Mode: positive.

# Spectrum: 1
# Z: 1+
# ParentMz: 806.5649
57.070, 5 <C4H9+>
67.054, 6 <C5H7+>
69.070, 4
71.073, 4
71.086, 4
79.054, 3
81.070, 8 <C6H9+>
83.086, 4
85.101, 3
86.096, 58 <C5H12N+>
87.100, 2
93.070, 4 <C7H9+>
95.085, 9 <C7H11+>
97.101, 2
107.085, 2
109.101, 4
121.101, 3
125.000, 4 <C2H6O4P+>
146.982, 100
184.073, 73 <C5H15NO4P+>
601.517, 2
622.489, 3
623.499, 9 <C34H72O7P+>
624.502, 4
625.515, 5 <C34H74O7P+>
747.493, 3
749.507, 2
Result: Tentative composition C46H81NO8P+. (p = 0.81). RT = 424 s

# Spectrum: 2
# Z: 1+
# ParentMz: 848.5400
57.070, 7 <C4H9+>
67.055, 4 <C5H7+>
69.071, 3
71.074, 4
71.086, 7 <C5H11+>
81.070, 8 <C6H9+>
83.086, 3
85.102, 3
86.096, 51 <C5H12N+>
95.085, 8 <C7H11+>
109.102, 4
146.982, 100 <C2H5NaO4P+>
147.987, 3
184.073, 59
575.515, 4
597.487, 11
598.498, 5
599.500, 5
721.492, 5
723.503, 3
780.553, 7
781.570, 5
782.582, 4
Result: Tentative composition C45H80NNaO10P+. This ion alone may not settle the call. (p = 0.83). RT = 425 s

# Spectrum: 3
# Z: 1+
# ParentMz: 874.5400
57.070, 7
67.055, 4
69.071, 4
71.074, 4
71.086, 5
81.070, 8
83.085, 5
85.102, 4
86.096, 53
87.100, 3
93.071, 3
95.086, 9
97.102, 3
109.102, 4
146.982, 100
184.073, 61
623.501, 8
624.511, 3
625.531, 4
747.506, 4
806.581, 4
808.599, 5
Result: Low-mass fragments fit 95.086 C7H11+, 86.096 C5H12N+, 83.085 C6H11+, 81.070 C6H9+, 57.070 C4H9+. No confident formula. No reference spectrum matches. RT = 428 s

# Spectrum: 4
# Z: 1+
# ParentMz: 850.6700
86.096, 21 <C5H12N+>
104.108, 2
125.000, 4 <C2H6O4P+>
146.982, 26
184.073, 100 <C5H15NO4P+>
185.077, 5
599.512, 2
782.579, 2
Result: Likely the lipid PC O-42:5 (C50H92NO7P, [M+H]+). (p = 0.87). RT = 412 s

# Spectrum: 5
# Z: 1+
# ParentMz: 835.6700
60.081, 2
86.096, 26 <C5H12N+>
125.000, 5
146.982, 17 <C2H5NaO4P+>
184.073, 100
185.077, 7
652.602, 6
653.605, 3
776.593, 2
Result: Tentative composition C47H93N2NaO6P+. (p = 0.60). RT = 420 s

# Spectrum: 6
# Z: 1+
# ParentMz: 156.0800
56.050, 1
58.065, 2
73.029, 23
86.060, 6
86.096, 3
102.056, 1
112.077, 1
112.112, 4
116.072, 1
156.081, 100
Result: No confident formula. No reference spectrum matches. RT = 423 s

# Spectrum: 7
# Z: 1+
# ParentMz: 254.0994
69.071, 6 <C5H9+>
87.044, 54 <C4H7O2+>
172.097, 100 <C8H14NO3+>
173.100, 8
194.079, 8 <C8H13NNaO3+>
212.240, 4
254.099, 10 <C10H17NNaO5+ precursor>
Result: Tentatively 2-[acetyl(2-acetyloxyethyl)amino]ethyl acetate, CC(=O)OCCN(CCOC(C)=O)C(C)=O (C10H17NO5, [M+Na]+). Likely class: Carboxylic acids and derivatives. (p = 0.64). RT = 428 s.
Possible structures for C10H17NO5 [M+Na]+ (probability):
  2-[acetyl(2-acetyloxyethyl)amino]ethyl acetate, CC(=O)OCCN(CCOC(C)=O)C(C)=O: 64%
  none of these: 36%

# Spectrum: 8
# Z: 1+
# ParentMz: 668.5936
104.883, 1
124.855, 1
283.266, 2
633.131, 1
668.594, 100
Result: Composition C42H79NNaO3+; not identified further. This ion alone may not settle the call. RT = 409 s

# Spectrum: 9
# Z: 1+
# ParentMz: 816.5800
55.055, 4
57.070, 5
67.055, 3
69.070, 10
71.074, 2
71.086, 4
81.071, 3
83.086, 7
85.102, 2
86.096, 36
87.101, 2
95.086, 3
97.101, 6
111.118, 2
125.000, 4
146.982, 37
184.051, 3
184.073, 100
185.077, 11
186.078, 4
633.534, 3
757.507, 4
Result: Low-mass fragments fit 97.101 C7H13+, 86.096 C5H12N+, 83.086 C6H11+, 69.070 C5H9+. No confident formula. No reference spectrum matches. RT = 421 s

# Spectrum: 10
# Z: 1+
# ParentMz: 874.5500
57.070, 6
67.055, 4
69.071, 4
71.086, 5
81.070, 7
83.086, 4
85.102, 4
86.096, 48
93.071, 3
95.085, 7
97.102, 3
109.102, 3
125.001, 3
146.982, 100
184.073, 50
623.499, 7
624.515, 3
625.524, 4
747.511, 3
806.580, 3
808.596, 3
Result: Low-mass fragments fit 95.085 C7H11+, 86.096 C5H12N+, 81.070 C6H9+, 71.086 C5H11+, 57.070 C4H9+. No confident formula. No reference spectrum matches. RT = 417 s

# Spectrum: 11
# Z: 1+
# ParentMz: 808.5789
57.070, 2
60.081, 2
67.055, 3
71.073, 2
71.086, 2
81.070, 4 <C6H9+>
86.096, 33 <C5H12N+>
95.085, 4 <C7H11+>
109.101, 2
125.000, 5
146.982, 49 <C2H5NaO4P+>
184.073, 100
185.077, 5
625.515, 5
626.505, 2
Result: Tentative composition C44H84NNaO8P+. (p = 0.52). RT = 435 s

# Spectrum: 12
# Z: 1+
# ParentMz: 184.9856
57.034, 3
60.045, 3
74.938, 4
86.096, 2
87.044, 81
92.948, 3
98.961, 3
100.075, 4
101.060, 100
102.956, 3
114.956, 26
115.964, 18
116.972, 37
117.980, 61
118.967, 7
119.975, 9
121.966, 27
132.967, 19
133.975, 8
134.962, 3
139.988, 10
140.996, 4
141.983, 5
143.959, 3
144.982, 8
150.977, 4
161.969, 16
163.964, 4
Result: Reads as inorganic or metal-containing ion. (p = 0.80). RT = 430 s

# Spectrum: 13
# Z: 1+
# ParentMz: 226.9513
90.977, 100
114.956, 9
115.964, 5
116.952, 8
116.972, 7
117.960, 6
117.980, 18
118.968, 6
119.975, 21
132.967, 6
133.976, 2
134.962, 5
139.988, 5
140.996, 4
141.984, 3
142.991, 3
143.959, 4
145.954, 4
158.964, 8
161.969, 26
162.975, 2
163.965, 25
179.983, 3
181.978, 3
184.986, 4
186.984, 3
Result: Reads as inorganic or metal-containing ion. (p = 0.80). RT = 413 s

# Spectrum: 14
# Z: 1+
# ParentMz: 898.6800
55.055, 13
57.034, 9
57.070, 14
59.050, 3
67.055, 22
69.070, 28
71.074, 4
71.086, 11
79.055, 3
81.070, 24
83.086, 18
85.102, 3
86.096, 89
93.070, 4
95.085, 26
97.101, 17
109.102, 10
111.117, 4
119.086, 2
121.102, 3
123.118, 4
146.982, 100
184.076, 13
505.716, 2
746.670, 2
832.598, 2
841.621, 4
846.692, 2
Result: Low-mass fragments fit 97.101 C7H13+, 95.085 C7H11+, 86.096 C5H12N+, 83.086 C6H11+, 81.070 C6H9+, 71.086 C5H11+, 69.070 C5H9+, 67.055 C5H7+, 57.070 C4H9+, 57.034 C3H5O+, 55.055 C4H7+. No confident formula. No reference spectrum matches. RT = 410 s

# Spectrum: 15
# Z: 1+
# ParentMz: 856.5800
57.071, 7 <C4H9+>
67.055, 4
71.074, 4
71.086, 4
79.055, 3
81.070, 3
85.102, 3
86.096, 80 <C5H12N+>
87.101, 2
91.055, 4 <C7H7+>
93.071, 3
95.086, 8 <C7H11+>
109.102, 3
119.087, 3
125.001, 3
131.087, 2
146.982, 100 <C2H5NaO4P+>
184.073, 72
185.079, 3
293.851, 2
513.247, 2
673.516, 18
674.533, 9
675.535, 3
797.522, 3
Result: Likely formula C48H84NO8P ([M+Na]+, ion C48H84NNaO8P+). Likely class: Glycerophospholipids. (p = 0.87). RT = 410 s

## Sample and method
Source: Homo sapiens
MS platform: Q Exactive
Preparation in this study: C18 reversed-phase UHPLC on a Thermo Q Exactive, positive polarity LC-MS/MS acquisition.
Material: blood plasma
Method: C18 RP-UHPLC, positive mode, Q Exactive
Title: ONR HumanStudy
Tags: Sleep
